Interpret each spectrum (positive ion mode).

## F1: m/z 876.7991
575.649 15 = C41H83+;
576.806 5;
577.649 100;
578.694 3;
579.651 12;
602.701 4;
603.649 62 = C42H83O+;
604.354 3;
605.726 5;
859.920 21
Identity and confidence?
Ion formula C55H106NO6+; adduct and structure open. Class: Glycerolipids. A better scan would help confirm this. It comes off at 4536 s.

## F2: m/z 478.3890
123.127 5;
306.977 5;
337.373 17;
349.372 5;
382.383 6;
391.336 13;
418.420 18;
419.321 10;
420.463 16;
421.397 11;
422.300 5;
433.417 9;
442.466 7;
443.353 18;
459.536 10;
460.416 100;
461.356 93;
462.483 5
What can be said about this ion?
Precursor loses H2O + NH3 to 443.353, C2H8NO4P to 337.373. No formula scored well. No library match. It comes off at 4538 s.

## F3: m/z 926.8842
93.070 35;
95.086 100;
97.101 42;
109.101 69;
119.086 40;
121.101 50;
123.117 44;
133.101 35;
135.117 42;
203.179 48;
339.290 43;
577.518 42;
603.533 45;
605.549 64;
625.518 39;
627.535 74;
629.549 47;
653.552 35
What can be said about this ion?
Low-mass fragments fit 135.117 C10H15+, 133.101 C10H13+, 123.117 C9H15+, 121.101 C9H13+, 119.086 C9H11+, 109.101 C8H13+, 97.101 C7H13+, 95.086 C7H11+, 93.070 C7H9+. No formula scored well. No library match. It comes off at 4541 s.

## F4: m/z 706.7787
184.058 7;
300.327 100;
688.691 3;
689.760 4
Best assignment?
Candidate ion formulas, none certain: C48H100NO+ 0.59. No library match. It comes off at 4545 s.

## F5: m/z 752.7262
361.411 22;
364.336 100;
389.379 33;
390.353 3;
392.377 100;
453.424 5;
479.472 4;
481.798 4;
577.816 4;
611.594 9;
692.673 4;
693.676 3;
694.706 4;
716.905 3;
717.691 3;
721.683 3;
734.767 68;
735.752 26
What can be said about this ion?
Best ion formula, uncertain: C51H94NO2+. It comes off at 4549 s.

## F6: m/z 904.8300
577.622 4;
602.669 5;
603.682 59 = C43H87+;
604.660 25;
605.652 100;
606.633 5;
607.680 6 = C42H87O+;
631.735 6;
869.885 2;
886.935 2;
887.943 27
Annotation?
Best ion formula, uncertain: C57H110NO6+. It comes off at 4553 s.

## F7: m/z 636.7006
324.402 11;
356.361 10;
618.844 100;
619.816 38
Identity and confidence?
Best ion formula, uncertain: C43H90NO+. It comes off at 4555 s.

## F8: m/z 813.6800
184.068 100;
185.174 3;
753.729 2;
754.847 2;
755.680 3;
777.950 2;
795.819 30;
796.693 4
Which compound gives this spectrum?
Best ion formula, uncertain: C47H94N2O6P+. It comes off at 4580 s.

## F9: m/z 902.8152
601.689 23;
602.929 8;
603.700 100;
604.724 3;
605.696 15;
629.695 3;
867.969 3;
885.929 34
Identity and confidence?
Ion formula C57H108NO6+; adduct and structure open. It comes off at 4582 s.

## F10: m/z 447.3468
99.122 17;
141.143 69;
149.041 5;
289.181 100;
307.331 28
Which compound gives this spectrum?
C28H47O4+; most likely C28H46O4 as [M+H]+. No structure assigned. Some main peaks are unassigned, so the spectrum may be mixed. It comes off at 4587 s.

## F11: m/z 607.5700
95.086 12 = C7H11+;
97.101 7 = C7H13+;
109.101 10 = C8H13+;
111.117 5 = C8H15+;
123.117 6 = C9H15+;
125.133 1 = C9H17+;
137.133 3 = C10H17+;
151.148 2 = C11H19+;
165.163 1 = C12H21+;
179.179 1 = C13H23+;
193.195 1 = C14H25+;
249.258 3 = C18H33+;
267.269 10 = C18H35O+;
590.659 2;
607.565 100 = C39H75O4+ precursor
What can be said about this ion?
Ion formula C39H75O4+; adduct and structure open. Class: Glycerolipids. It comes off at 4594 s.

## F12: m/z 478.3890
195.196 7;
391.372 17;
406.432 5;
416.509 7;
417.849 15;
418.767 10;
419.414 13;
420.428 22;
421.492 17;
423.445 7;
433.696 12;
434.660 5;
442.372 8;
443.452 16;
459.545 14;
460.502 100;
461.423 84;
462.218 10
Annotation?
Best ion formula, uncertain: C29H52NO4+. A better scan would help confirm this. Some main peaks are unassigned, so the spectrum may be mixed. It comes off at 4601 s.

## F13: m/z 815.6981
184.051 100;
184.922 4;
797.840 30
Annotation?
A weak lead: SM 42:1;O2, C47H95N2O6P, [M+H]+. It comes off at 4612 s.

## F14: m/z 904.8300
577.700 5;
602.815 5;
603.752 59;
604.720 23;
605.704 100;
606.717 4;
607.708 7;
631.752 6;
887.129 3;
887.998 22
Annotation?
Best ion formula, uncertain: C57H110NO6+. A better scan would help confirm this. It comes off at 4621 s.

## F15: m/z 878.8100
576.629 7;
577.673 95;
578.633 40;
579.632 94;
580.675 4;
581.669 5;
597.603 3;
603.664 7;
604.715 28;
605.662 100 = C42H85O+;
606.671 3;
607.680 4;
860.865 2;
861.914 22
Which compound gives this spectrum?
Ion formula C55H108NO6+; adduct and structure open. Class: Glycerolipids. A better scan would help confirm this. It comes off at 4623 s.

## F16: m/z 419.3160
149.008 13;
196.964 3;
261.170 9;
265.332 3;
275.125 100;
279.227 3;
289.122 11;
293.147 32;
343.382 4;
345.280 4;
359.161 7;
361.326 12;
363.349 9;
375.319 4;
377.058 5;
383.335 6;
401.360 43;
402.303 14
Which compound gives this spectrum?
Best ion formula, uncertain: C26H43O4+. A better scan would help confirm this. Some main peaks are unassigned, so the spectrum may be mixed. It comes off at 4629 s.

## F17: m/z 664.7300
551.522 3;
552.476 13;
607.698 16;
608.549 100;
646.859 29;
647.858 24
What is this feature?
Likely inorganic or metal-containing ion. It comes off at 4631 s.

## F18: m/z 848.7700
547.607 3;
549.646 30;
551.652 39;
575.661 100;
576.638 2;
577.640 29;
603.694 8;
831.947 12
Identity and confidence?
Best ion formula, uncertain: C53H102NO6+. It comes off at 4635 s.

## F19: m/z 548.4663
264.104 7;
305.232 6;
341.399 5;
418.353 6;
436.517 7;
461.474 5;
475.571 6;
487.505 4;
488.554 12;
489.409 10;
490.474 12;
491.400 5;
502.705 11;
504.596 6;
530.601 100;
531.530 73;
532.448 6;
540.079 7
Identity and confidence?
Best ion formula, uncertain: C34H62NO4+. A better scan would help confirm this. It comes off at 4636 s.

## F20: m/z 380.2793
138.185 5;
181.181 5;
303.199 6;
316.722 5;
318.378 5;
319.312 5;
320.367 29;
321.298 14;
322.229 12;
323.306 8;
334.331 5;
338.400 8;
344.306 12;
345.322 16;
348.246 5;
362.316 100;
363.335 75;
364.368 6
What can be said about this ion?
Best ion formula, uncertain: C22H38NO4+. Some main peaks are unassigned, so the spectrum may be mixed. It comes off at 4637 s.

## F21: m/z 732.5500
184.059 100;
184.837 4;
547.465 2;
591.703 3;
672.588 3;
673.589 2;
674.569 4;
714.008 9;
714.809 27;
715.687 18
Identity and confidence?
Candidate ion formulas, none certain: C40H79NO8P+ 0.11. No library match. It comes off at 4646 s.

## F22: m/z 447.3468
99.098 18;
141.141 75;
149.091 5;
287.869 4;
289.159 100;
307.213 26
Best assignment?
Best ion formula, uncertain: C28H47O4+. A better scan would help confirm this. Some main peaks are unassigned, so the spectrum may be mixed. It comes off at 4650 s.

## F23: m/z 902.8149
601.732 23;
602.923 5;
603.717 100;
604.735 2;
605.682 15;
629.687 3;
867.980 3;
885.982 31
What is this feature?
Best ion formula, uncertain: C57H108NO6+. It comes off at 4651 s.

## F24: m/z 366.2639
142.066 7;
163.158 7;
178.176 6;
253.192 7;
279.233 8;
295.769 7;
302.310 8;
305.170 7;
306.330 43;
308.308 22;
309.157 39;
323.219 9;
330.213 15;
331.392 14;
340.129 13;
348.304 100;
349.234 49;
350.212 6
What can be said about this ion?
Best ion formula, uncertain: C21H36NO4+. Some main peaks are unassigned, so the spectrum may be mixed. It comes off at 4682 s.

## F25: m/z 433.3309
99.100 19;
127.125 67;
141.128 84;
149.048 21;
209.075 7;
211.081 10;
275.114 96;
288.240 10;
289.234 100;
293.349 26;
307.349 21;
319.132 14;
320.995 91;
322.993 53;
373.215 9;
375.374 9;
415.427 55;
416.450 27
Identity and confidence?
Best ion formula, uncertain: C27H45O4+. A better scan would help confirm this. Some main peaks are unassigned, so the spectrum may be mixed. It comes off at 4686 s.

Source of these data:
Species: Mus musculus; MERS coronavirus
Mass spectrometer: LTQ Orbitrap Velos
Preparation in this study: MPLEx chloroform/methanol extraction of lung homogenate; lipid (organic) phase analysed by LC-MS/MS on an LTQ Orbitrap Velos, positive mode, HSS T3 column.
Treatment: icMERS-CoV MA1 infection, 5x10^4 pfu
Method: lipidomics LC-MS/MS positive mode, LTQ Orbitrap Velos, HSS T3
Strain: C57BL/6J-hDPP4
Material: lung
Time: day 2
Dose: 5x10^4 pfu
Study: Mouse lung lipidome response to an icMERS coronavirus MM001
